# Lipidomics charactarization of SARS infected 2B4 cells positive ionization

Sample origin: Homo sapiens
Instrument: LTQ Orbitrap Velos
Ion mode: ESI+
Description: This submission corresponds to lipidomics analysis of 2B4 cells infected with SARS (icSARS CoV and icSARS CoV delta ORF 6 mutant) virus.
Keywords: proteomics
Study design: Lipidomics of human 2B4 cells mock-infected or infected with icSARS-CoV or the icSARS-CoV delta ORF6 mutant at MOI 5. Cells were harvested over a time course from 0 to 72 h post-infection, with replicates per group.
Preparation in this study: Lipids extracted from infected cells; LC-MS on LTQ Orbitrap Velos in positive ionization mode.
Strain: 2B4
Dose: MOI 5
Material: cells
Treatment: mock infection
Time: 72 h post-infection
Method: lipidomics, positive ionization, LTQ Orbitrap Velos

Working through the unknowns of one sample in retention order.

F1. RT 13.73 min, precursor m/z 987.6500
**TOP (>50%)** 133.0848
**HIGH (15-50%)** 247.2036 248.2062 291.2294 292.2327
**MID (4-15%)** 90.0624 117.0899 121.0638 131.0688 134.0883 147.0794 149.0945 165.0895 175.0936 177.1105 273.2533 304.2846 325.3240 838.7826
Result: Fragments with one fitting formula: 133.0848 C6H13O3+, 121.0638 C8H9O+. No confident formula. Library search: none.

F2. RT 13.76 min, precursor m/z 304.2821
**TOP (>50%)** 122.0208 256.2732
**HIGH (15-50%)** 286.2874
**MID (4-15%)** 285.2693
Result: Ion formula probably C17H38NO3+. This scan alone may not settle the call. Much of the strong signal is not assigned to this ion.

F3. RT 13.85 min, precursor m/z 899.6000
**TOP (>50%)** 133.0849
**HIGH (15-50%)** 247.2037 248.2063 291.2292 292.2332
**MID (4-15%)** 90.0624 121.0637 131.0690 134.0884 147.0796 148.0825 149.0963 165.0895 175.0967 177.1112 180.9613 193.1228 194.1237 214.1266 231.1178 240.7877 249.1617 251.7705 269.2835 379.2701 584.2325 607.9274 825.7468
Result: Fragments with one fitting formula: 133.0849 C6H13O3+, 131.0690 C6H11O3+, 121.0637 C8H9O+. No confident formula. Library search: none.

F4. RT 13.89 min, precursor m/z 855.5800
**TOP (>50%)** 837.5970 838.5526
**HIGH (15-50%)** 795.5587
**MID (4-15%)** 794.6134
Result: Losses from the precursor: NH3 to 838.5526, C2H4O2 to 795.5587. No confident formula. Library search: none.

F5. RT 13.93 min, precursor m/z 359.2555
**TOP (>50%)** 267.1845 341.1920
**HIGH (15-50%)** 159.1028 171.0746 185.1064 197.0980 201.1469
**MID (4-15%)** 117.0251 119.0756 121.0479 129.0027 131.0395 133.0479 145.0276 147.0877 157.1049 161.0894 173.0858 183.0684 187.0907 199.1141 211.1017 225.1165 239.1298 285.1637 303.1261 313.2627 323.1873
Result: Ion formula probably C23H35O3+. Much of the strong signal is not assigned to this ion.

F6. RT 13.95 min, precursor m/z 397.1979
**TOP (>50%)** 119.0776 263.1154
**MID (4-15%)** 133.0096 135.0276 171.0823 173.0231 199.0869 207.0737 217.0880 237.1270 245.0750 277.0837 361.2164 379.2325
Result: Ion formula C24H29O5+; adduct and structure open. This scan alone may not settle the call. Much of the strong signal is not assigned to this ion.

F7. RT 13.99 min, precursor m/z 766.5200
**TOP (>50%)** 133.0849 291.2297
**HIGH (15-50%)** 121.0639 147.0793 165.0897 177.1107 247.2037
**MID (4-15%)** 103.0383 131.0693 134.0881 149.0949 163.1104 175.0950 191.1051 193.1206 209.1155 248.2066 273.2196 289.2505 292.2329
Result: Tentatively CCCCCCCCCc1ccc(OCCOCCOCCOCCOCCOCCOCCOCCOCCOCCOCCOCCO)cc1 or a related isomer (C39H72O13, [M+NH4]+).
Annotated peaks: m/z 291.2297 C19H31O2+; m/z 289.2505 C20H33O+; m/z 273.2196 C19H29O+; m/z 247.2037 C17H27O+; m/z 209.1155 C12H17O3+; m/z 193.1206 C12H17O2+; m/z 191.1051 C12H15O2+; m/z 177.1107 C8H17O4+; m/z 175.0950 C8H15O4+; m/z 165.0897 C10H13O2+; m/z 163.1104 C11H15O+; m/z 149.0949 C10H13O+; m/z 147.0793 C10H11O+; m/z 133.0849 C6H13O3+; m/z 131.0693 C6H11O3+; m/z 121.0639 C8H9O+; m/z 103.0383 C4H7O3+
Structure candidates for C39H72O13 [M+NH4]+, most likely first: CCCCCCCCCc1ccc(OCCOCCOCCOCCOCCOCCOCCOCCOCCOCCOCCOCCO)cc1 (20%); CCC(C)CCC(CC)c1ccc(OCCOCCOCCOCCOCCOCCOCCOCCOCCOCCOCCOCCO)cc1 (4%); CCCCCCC(C)(C)c1ccc(OCCOCCOCCOCCOCCOCCOCCOCCOCCOCCOCCOCCO)cc1 (3%); something else (73%)

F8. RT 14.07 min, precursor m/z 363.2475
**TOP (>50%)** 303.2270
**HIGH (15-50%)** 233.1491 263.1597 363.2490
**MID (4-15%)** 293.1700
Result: Losses from the precursor: C2H4O2 to 303.2270. Ranked ion formulas (unconfirmed): C20H36NaO4+ (100% of fragment height). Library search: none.

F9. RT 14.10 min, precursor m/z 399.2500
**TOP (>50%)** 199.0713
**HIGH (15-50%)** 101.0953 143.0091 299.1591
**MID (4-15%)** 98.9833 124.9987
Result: [M+H]+ of C18H39O7P, probably Tri(butoxyethyl)phosphate, CCCCOCCOP(=O)(OCCOCCCC)OCCOCCCC.
Annotated peaks: m/z 299.1591 C12H28O6P+ (piece *OP(=O)(OCCOCCCC)OCCOCCCC); m/z 199.0713 C6H16O5P+; m/z 143.0091 C2H8O5P+; m/z 124.9987 C2H6O4P+; m/z 101.0953 C6H13O+ (piece *CCOCCCC); m/z 98.9833 H4O4P+
Structure candidates for C18H39O7P [M+H]+, most likely first: Tri(butoxyethyl)phosphate, CCCCOCCOP(=O)(OCCOCCCC)OCCOCCCC (78%); something else (22%)

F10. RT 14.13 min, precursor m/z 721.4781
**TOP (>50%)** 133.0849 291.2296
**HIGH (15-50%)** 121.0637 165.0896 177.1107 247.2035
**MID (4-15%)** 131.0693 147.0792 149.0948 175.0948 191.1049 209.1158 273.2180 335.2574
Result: Ion C36H69N2O12+, likely [M+NH4]+ of C36H65NO12; structure open.
Annotated peaks: m/z 291.2296 C19H31O2+; m/z 247.2035 C17H27O+; m/z 209.1158 C12H17O3+; m/z 191.1049 C12H15O2+; m/z 177.1107 C8H17O4+; m/z 175.0948 C8H15O4+; m/z 165.0896 C10H13O2+; m/z 149.0948 C10H13O+; m/z 147.0792 C10H11O+; m/z 133.0849 C6H13O3+; m/z 131.0693 C6H11O3+; m/z 121.0637 C8H9O+

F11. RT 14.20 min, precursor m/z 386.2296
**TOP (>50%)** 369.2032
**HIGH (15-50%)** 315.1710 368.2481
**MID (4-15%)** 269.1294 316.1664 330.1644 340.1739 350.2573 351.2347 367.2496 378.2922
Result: Ion formula probably C23H32NO4+.
Annotated peaks: m/z 369.2032 C23H29O4+ (loss of NH3); m/z 316.1664 C22H22NO+ (loss of CH10O3); m/z 315.1710 C23H23O+ (loss of H9NO3); m/z 269.1294 C21H17+ (loss of C2H15NO4)

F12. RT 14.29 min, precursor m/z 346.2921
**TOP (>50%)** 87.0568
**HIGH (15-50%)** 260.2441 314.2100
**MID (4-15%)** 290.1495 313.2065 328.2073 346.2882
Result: Ion formula probably C19H40NO4+. This scan alone may not settle the call. Much of the strong signal is not assigned to this ion.

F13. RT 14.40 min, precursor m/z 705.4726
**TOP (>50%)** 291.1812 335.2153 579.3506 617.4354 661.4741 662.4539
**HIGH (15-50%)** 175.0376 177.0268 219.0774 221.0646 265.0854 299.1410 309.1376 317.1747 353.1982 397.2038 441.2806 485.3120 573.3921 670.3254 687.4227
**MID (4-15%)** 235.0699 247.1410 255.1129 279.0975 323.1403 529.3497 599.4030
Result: Ion formula probably C37H69O12+. This scan alone may not settle the call.

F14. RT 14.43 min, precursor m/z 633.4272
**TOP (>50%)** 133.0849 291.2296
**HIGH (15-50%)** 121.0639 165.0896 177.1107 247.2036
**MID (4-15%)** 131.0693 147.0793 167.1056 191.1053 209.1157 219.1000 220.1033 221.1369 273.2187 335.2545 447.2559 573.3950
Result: Ion formula probably C32H61N2O10+.
Annotated peaks: m/z 573.3950 C31H57O9+ (loss of CH4N2O); m/z 447.2559 C22H39O9+ (loss of C10H22N2O); m/z 335.2545 C21H35O3+; m/z 291.2296 C19H31O2+; m/z 273.2187 C19H29O+; m/z 247.2036 C17H27O+; m/z 221.1369 C10H21O5+; m/z 219.1000 C13H15O3+; m/z 209.1157 C12H17O3+; m/z 191.1053 C12H15O2+; m/z 177.1107 C8H17O4+; m/z 167.1056 C10H15O2+; m/z 165.0896 C10H13O2+; m/z 147.0793 C10H11O+; m/z 133.0849 C6H13O3+; m/z 131.0693 C6H11O3+; m/z 121.0639 C8H9O+
Structure candidates for C32H57NO10 [M+NH4]+, most likely first: CCCCCCCCCc1ccc(OCCOCCOCCOCCOCCOCCOCCOCCOC(N)=O)cc1 (in silico) (18%); something else (82%)

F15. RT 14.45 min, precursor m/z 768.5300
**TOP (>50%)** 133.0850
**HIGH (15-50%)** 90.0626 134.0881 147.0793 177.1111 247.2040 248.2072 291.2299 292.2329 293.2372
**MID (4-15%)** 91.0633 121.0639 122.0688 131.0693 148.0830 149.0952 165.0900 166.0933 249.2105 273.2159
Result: Fragments with one fitting formula: 133.0850 C6H13O3+, 131.0693 C6H11O3+, 121.0639 C8H9O+. No confident formula. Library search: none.

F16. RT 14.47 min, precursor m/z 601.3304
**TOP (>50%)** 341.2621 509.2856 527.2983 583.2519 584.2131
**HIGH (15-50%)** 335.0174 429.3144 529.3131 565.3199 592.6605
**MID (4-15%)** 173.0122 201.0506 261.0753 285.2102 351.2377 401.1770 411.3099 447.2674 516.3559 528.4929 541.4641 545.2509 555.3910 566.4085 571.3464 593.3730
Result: Ion formula probably C27H54O12P+. This scan alone may not settle the call.

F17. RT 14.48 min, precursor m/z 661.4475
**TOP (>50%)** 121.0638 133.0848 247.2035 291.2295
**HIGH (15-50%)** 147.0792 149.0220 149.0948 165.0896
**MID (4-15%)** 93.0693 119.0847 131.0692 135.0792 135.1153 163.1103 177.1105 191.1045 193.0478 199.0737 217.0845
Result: Tentatively CCCCCCCCCc1ccc(OCCOCCOCCOCCOCCOCCOCCOCCOCCOCCO)cc1 or a related isomer (C35H64O11, [M+H]+).
Annotated peaks: m/z 291.2295 C19H31O2+; m/z 247.2035 C17H27O+; m/z 217.0845 C13H13O3+; m/z 199.0737 C13H11O2+; m/z 193.0478 C10H9O4+; m/z 191.1045 C12H15O2+; m/z 177.1105 C8H17O4+; m/z 165.0896 C10H13O2+; m/z 163.1103 C11H15O+; m/z 149.0948 C10H13O+; m/z 149.0220 C8H5O3+; m/z 147.0792 C10H11O+; m/z 135.1153 C10H15+; m/z 135.0792 C9H11O+; m/z 133.0848 C6H13O3+; m/z 131.0692 C6H11O3+; m/z 121.0638 C8H9O+; m/z 119.0847 C9H11+; m/z 93.0693 C7H9+
Structure candidates for C35H64O11 [M+H]+, most likely first: CCCCCCCCCc1ccc(OCCOCCOCCOCCOCCOCCOCCOCCOCCOCCO)cc1 (41%); CCCCCCCCCc1ccccc1OCCOCCOCCOCCOCCOCCOCCOCCOCCOCCO (4%); something else (55%)

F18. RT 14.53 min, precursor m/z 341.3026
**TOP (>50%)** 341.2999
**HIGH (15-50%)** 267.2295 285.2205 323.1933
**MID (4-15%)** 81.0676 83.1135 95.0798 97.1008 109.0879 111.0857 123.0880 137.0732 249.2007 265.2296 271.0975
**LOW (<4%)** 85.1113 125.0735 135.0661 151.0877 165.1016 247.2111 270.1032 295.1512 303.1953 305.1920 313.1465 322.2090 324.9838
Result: Fragments with one fitting formula: 97.1008 C7H13+. No confident formula. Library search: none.

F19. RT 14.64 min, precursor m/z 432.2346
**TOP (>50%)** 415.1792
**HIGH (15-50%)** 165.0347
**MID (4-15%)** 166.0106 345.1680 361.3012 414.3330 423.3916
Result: Ion formula probably C24H34NO6+. This scan alone may not settle the call. Much of the strong signal is not assigned to this ion.
